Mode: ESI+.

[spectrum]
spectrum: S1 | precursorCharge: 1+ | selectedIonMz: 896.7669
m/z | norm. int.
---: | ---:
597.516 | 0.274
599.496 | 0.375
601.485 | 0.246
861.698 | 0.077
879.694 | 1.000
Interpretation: Ion formula probably C57H102NO6+. Some main peaks are unassigned, so the spectrum may be mixed. Elutes at 1605 s.

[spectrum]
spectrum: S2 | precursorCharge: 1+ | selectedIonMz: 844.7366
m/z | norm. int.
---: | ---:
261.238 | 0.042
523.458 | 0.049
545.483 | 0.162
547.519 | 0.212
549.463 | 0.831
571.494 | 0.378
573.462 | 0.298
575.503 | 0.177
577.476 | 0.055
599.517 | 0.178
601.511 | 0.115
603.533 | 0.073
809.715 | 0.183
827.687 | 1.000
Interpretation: Composition C53H98NO6+; not identified further. Some main peaks are unassigned, so the spectrum may be mixed. Elutes at 1607 s.

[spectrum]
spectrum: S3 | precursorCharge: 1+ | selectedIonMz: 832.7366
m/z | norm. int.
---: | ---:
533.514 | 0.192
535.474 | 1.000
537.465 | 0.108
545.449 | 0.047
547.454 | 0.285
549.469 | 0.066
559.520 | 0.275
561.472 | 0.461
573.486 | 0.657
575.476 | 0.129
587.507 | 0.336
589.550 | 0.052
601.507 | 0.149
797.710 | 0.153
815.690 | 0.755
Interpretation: Ion formula probably C52H98NO6+. This scan alone may not settle the call. Elutes at 1608 s.
Assigned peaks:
m/z 601.507 C38H67NO4+•
m/z 573.486 C37H65O4+
m/z 561.472 C35H63NO4+•
m/z 535.474 C34H63O4+

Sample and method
Source: Homo sapiens
Sample metadata: method: LC-MS positive mode, Orbitrap Velos, CSH column; extract: modified Folch chloroform/methanol; material: plasma
Project: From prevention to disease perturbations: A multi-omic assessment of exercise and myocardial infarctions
